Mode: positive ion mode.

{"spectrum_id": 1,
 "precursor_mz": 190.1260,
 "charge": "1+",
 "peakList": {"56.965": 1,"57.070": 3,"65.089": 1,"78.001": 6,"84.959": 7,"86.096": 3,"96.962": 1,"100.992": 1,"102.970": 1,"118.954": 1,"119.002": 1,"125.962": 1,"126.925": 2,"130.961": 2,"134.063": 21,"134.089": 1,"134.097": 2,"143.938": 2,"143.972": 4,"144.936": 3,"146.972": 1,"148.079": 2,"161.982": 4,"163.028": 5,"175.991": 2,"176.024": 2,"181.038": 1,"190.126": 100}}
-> Tentative composition C9H20NOS+. tR 731 s.
Peak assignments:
  190.126 = C9H20NOS+ precursor
  148.079 = C6H14NOS+ loss of C3H6
  134.063 = C5H12NOS+ loss of C4H8
  86.096 = C5H12N+
  78.001 = CH4NOS+
  57.070 = C4H9+

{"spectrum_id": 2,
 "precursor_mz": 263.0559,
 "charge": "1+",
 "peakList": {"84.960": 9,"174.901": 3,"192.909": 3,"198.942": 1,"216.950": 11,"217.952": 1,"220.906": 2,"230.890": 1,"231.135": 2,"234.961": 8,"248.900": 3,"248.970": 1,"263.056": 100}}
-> Reads as inorganic or metal-containing ion. tR 732 s.

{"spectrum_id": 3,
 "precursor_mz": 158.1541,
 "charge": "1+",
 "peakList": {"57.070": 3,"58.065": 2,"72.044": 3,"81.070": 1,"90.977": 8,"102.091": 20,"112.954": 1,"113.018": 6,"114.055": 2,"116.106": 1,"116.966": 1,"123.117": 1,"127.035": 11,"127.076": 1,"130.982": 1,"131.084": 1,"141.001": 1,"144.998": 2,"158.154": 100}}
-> Tentative composition C9H20NO+. tR 732 s.
Peak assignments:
  158.154 = C9H20NO+ precursor
  123.117 = C9H15+ loss of H2O + NH3
  102.091 = C5H12NO+ loss of C4H8
  81.070 = C6H9+ loss of C3H11NO
  72.044 = C3H6NO+ loss of C6H14
  58.065 = C3H8N+
  57.070 = C4H9+

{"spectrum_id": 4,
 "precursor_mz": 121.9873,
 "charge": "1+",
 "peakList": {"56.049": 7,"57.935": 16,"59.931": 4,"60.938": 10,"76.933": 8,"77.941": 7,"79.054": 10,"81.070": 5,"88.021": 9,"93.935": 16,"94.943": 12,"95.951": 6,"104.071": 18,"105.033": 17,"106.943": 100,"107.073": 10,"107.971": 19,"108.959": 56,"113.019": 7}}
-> Reads as inorganic or metal-containing ion. tR 732 s.

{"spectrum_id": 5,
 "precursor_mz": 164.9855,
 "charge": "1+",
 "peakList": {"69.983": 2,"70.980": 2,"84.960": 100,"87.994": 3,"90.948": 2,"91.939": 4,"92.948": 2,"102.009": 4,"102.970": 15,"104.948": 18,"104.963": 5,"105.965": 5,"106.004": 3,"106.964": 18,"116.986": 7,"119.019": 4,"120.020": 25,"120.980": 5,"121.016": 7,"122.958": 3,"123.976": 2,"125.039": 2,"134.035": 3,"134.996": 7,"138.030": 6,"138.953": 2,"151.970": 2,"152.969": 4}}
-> Reads as inorganic or metal-containing ion. tR 732 s.

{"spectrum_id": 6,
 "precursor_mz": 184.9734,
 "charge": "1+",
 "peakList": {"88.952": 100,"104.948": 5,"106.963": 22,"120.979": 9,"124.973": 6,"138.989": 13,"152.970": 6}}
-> Reads as inorganic or metal-containing ion. tR 732 s.

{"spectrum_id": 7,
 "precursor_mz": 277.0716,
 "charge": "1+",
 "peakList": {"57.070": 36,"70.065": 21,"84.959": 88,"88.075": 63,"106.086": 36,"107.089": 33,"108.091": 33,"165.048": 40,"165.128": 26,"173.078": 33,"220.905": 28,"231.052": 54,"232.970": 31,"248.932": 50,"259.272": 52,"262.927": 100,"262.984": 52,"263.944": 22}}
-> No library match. Formula: undetermined. tR 732 s.

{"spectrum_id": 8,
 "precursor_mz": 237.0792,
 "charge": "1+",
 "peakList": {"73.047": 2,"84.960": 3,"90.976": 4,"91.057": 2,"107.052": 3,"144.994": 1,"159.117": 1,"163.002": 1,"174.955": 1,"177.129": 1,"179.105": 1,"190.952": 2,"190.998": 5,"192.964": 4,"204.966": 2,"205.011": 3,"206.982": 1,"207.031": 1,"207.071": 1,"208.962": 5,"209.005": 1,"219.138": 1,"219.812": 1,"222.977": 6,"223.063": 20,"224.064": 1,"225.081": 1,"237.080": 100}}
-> Reads as siloxane background ion. tR 733 s.

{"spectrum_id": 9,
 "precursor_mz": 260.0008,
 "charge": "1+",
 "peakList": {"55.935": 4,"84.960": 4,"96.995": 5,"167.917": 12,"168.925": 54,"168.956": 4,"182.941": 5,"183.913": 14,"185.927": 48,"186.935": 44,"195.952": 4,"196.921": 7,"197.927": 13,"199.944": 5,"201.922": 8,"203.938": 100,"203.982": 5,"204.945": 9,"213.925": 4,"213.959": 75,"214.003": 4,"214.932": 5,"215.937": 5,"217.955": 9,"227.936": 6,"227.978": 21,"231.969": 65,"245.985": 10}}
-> Reads as inorganic or metal-containing ion. tR 733 s.

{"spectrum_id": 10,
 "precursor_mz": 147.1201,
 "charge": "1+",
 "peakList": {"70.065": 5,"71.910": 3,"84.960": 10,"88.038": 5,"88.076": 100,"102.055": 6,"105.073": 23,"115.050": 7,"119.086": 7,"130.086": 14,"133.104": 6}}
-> Tentative composition C8H19S+. Some main peaks are unassigned, so the spectrum may be mixed. tR 733 s.

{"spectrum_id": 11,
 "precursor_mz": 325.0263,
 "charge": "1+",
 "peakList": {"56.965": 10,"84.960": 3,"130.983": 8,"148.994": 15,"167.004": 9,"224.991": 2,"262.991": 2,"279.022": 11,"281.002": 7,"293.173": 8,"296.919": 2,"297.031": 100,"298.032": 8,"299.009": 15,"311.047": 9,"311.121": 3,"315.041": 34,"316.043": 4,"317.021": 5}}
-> Probably not a sample metabolite as such: calcium adduct ion, CaC9H17O8S+. tR 733 s.

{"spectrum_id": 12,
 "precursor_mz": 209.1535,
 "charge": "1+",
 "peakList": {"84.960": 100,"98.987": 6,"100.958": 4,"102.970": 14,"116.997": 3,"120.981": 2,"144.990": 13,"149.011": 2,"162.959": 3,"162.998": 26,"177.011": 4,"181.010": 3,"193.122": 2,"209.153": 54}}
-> Tentative composition C13H21O2+. The call may need more than this one scan. Some main peaks are unassigned, so the spectrum may be mixed. tR 733 s.

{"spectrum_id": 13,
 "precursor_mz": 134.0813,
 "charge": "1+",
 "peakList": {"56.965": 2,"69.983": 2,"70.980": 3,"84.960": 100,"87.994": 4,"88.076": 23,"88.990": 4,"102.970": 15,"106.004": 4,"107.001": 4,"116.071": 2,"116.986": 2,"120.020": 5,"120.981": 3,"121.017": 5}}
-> Tentative composition C5H12NO3+. Another ion of the same compound would help confirm this. Some main peaks are unassigned, so the spectrum may be mixed. tR 733 s.

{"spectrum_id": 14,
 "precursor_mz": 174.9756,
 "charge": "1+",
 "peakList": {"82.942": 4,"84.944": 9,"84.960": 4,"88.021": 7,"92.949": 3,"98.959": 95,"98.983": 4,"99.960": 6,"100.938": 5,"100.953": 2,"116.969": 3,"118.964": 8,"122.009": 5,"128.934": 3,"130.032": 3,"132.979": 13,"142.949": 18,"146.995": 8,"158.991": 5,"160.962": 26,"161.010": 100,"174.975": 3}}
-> Reads as inorganic or metal-containing ion. tR 733 s.

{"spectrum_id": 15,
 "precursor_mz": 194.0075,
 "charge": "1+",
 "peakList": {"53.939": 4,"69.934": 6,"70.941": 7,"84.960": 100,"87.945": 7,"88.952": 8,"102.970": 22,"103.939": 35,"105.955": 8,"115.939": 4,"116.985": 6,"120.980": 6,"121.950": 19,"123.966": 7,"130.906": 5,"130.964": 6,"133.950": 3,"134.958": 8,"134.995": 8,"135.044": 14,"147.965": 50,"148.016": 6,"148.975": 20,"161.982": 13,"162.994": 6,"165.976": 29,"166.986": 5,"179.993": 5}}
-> Reads as inorganic or metal-containing ion. tR 733 s.

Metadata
Organism: Mus musculus
MS platform: Q Exactive HF
Study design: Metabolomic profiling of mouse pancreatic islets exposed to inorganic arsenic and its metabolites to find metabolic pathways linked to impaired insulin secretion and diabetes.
Run details: material: pancreatic islets
Project: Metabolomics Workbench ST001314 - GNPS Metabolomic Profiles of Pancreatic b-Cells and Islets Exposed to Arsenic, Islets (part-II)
